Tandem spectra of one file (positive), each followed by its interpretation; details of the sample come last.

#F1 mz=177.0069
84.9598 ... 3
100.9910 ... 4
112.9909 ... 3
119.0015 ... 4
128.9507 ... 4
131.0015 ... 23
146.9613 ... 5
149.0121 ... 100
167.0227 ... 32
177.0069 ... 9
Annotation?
Likely metal adduct ion. Estimated probability 0.97. It comes off at 1.0 min.

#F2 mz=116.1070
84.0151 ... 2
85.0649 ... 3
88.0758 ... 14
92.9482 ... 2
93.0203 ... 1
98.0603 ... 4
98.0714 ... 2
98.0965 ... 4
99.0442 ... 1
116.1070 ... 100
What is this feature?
Ion formula C6H14NO+; adduct and structure open. Likely class: Fatty Acyls. This scan alone may not settle the call. Estimated probability 0.98. It comes off at 1.1 min.
Peak assignments: m/z 85.0649 C5H9O+ (CH5N lost); m/z 88.0758 C4H10NO+ (C2H4 lost); m/z 98.0965 C6H12N+ (H2O lost); m/z 116.1070 C6H14NO+ (precursor)

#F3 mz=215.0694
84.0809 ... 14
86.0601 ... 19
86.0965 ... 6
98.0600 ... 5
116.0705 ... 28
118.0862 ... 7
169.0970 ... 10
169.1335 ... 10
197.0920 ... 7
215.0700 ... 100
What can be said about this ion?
Small ions: 118.0862 C5H12NO2+, 98.0600 C5H8NO+, 86.0965 C5H12N+, 86.0601 C4H8NO+, 84.0809 C5H10N+. Often a marker: 86.0965 (leucine or isoleucine immonium), 84.0809 (lysine or pipecolate immonium); isomers are possible. It comes off at 0.4 min.

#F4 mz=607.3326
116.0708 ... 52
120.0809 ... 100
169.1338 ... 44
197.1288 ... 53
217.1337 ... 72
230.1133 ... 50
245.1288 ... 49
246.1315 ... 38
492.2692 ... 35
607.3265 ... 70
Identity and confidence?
Ion C33H44N5O6+, likely [M+H]+ of C33H43N5O6; structure open. What was isolated is the M+1 isotope of that ion. Estimated probability 0.71. It comes off at 2.9 min.

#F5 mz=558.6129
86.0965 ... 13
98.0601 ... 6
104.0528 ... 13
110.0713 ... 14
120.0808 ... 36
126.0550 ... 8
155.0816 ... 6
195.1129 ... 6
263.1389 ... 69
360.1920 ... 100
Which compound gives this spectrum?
Small ions: 155.0816 C7H11N2O2+, 126.0550 C6H8NO2+, 120.0808 C8H10N+, 110.0713 C5H8N3+, 98.0601 C5H8NO+, 86.0965 C5H12N+. Often a marker: 120.0808 (phenylalanine immonium); isomers are possible. It comes off at 2.5 min.

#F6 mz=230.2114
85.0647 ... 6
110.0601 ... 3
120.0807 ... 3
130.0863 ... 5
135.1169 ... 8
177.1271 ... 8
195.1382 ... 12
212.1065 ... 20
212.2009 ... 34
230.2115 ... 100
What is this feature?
Ion formula probably C13H28NO2+. Estimated probability 0.79. It comes off at 2.8 min.
Peak assignments: m/z 85.0647 C5H9O+ (C8H19NO lost); m/z 130.0863 C6H12NO2+ (C7H16 lost); m/z 135.1169 C10H15+ (C3H13NO2 lost); m/z 212.2009 C13H26NO+ (H2O lost); m/z 230.2115 C13H28NO2+ (precursor)
Ranked candidates for C13H27NO2 [M+H]+: 11-(ethylamino)undecanoic acid, CCNCCCCCCCCCCC(=O)O (0.11); 12-(methylamino)dodecanoic acid, CNCCCCCCCCCCCC(=O)O (0.05); other (0.84)

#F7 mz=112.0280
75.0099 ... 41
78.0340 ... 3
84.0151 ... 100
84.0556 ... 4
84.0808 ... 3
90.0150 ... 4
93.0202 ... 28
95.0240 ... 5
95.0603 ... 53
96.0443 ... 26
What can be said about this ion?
Unassigned. It comes off at 0.4 min.

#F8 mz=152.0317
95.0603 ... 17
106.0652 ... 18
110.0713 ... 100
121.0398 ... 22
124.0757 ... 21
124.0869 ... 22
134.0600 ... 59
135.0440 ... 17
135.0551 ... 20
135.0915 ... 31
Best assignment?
Ion formula C5H7NNaO3+; adduct and structure open. Another ion of the same compound would help confirm this. It comes off at 0.4 min.

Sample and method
Source: Homo sapiens
Instrument: Q Exactive
Preparation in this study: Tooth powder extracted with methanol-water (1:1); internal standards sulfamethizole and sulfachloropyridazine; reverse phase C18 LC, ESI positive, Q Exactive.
Extract: methanol-water (1:1)
Clinical group: no disease reported
Material: tooth powder
Method: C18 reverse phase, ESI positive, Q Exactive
Title: phase2 1000 teeth
